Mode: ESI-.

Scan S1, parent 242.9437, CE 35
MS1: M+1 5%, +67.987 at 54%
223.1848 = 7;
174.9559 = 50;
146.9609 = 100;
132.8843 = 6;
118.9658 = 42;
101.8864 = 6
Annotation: Reads as inorganic or metal-containing ion. This scan alone may not settle the call. Confidence 0.78. tR 5.9 min.

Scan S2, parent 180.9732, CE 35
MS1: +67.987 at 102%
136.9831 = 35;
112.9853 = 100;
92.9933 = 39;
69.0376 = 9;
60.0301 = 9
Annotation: [M-H+HCOONa]- of C2HF3O2; best candidate, uncertain: Trifluoroacetic acid, O=C(O)C(F)(F)F. This ion alone may not settle the call. Confidence 0.70. tR 6.0 min.
Fragment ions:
- 112.9853 C2F3O2-
- 136.9831 C2HF3NaO2-

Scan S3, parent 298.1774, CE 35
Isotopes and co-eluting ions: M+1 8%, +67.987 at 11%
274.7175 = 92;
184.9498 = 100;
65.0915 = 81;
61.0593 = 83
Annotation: Tentative composition C14H24N3O4-. This scan alone may not settle the call. Much of the strong signal is not assigned to this ion. tR 5.9 min.

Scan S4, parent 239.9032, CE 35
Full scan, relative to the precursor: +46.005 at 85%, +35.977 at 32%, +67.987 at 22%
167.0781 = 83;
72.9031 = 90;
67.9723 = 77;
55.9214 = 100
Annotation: Reads as inorganic or metal-containing ion. Confidence 0.65. tR 5.9 min.

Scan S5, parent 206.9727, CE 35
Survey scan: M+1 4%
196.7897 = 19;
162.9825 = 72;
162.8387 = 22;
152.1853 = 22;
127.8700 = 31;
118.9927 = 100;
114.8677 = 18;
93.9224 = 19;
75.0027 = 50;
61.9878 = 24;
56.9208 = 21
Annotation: Reads as inorganic or metal-containing ion. Confidence 0.80. tR 5.9 min.

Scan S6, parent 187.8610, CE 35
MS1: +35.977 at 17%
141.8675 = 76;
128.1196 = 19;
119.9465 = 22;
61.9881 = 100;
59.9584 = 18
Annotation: Reads as inorganic or metal-containing ion. Confidence 0.80. tR 5.9 min.

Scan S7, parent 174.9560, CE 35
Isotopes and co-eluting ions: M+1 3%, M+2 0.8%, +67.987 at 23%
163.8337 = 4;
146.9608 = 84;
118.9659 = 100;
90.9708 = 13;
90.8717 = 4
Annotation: Probably not a sample metabolite as such: calcium adduct ion, CaC3H3O6-. Confidence 0.89. tR 6.0 min.

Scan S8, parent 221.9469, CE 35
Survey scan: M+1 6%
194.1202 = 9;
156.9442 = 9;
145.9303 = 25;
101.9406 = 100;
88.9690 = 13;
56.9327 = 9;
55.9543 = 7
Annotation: Reads as inorganic or metal-containing ion. Confidence 0.80. tR 6.0 min.

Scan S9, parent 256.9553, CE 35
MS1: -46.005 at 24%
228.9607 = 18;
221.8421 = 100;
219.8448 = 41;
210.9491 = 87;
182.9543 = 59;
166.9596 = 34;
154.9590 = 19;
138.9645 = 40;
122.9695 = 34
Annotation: Reads as inorganic or metal-containing ion. Confidence 0.80. tR 5.9 min.

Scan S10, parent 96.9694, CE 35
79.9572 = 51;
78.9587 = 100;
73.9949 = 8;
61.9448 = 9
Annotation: Reads as inorganic or metal-containing ion. Confidence 0.65. The spectrum may be mixed. tR 5.9 min.

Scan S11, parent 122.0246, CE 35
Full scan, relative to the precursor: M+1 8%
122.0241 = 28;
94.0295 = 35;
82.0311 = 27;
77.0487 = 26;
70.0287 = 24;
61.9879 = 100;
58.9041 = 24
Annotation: Tentative composition C6H4NO2-. This scan alone may not settle the call. Much of the strong signal is not assigned to this ion. tR 6.0 min.

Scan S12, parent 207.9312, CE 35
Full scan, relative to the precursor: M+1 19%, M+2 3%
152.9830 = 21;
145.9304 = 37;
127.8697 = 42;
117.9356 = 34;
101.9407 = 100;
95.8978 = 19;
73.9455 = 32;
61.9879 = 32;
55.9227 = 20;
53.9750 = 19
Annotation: Reads as inorganic or metal-containing ion. Confidence 0.80. tR 5.9 min.

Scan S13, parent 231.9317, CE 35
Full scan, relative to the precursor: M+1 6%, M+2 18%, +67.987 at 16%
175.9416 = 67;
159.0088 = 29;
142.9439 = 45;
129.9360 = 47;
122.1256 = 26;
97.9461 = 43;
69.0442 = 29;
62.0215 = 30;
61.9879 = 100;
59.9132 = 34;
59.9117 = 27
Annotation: Reads as inorganic or metal-containing ion. Confidence 0.80. tR 5.9 min.

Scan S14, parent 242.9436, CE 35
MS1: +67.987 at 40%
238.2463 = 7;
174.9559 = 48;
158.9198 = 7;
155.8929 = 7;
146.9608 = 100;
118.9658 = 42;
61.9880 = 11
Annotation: Reads as inorganic or metal-containing ion. This scan alone may not settle the call. Confidence 0.78. tR 6.0 min.

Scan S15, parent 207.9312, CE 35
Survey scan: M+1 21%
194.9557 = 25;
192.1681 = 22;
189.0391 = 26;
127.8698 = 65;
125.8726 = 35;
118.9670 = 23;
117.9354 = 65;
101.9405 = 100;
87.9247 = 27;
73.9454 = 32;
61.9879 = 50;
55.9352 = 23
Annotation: Reads as inorganic or metal-containing ion. Confidence 0.80. tR 6.0 min.

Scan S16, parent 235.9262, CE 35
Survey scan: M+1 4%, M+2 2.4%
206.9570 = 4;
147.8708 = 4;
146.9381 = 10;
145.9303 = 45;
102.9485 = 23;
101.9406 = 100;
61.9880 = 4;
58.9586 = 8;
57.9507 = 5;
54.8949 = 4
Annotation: Reads as inorganic or metal-containing ion. Confidence 0.80. tR 5.9 min.

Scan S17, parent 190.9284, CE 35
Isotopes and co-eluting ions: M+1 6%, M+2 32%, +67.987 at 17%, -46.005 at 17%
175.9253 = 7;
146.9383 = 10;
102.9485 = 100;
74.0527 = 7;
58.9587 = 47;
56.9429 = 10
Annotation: Reads as inorganic or metal-containing ion. Confidence 0.80. tR 5.9 min.

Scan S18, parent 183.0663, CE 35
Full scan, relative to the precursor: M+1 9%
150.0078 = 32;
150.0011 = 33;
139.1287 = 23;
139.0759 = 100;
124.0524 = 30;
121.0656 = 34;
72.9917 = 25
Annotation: C9H11O4-; most likely C9H12O4 as [M-H]-. No structure assigned. Confidence 0.88. tR 5.9 min.
Fragment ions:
- 121.0656 C8H9O-
- 124.0524 C7H8O2-•
- 139.0759 C8H11O2-

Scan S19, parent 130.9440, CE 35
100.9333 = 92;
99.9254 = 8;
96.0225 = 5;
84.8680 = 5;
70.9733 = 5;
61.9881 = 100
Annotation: Reads as inorganic or metal-containing ion. Confidence 0.80. The spectrum may be mixed. tR 5.9 min.

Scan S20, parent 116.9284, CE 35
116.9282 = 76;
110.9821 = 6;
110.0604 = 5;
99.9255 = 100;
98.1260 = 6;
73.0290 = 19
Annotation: Reads as inorganic or metal-containing ion. This scan alone may not settle the call. Confidence 0.78. tR 5.9 min.

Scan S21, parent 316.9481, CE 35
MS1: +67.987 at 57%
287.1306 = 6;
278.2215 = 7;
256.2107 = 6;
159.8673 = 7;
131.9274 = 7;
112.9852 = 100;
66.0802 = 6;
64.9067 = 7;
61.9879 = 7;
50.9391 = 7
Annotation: Reads as inorganic or metal-containing ion. This scan alone may not settle the call. Confidence 0.78. tR 5.9 min.

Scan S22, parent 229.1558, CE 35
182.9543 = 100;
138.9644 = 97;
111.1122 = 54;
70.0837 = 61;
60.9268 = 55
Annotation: The ion is C11H21N2O3-. This scan alone may not settle the call. Much of the strong signal is not assigned to this ion. The spectrum may be mixed. tR 5.9 min.

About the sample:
Sample origin: Vibrio cholerae
Acquired on: Thermo Fusion Orbitrap
Strain: N16961 background
Material: bacterial cells
Method: rp neg
Sample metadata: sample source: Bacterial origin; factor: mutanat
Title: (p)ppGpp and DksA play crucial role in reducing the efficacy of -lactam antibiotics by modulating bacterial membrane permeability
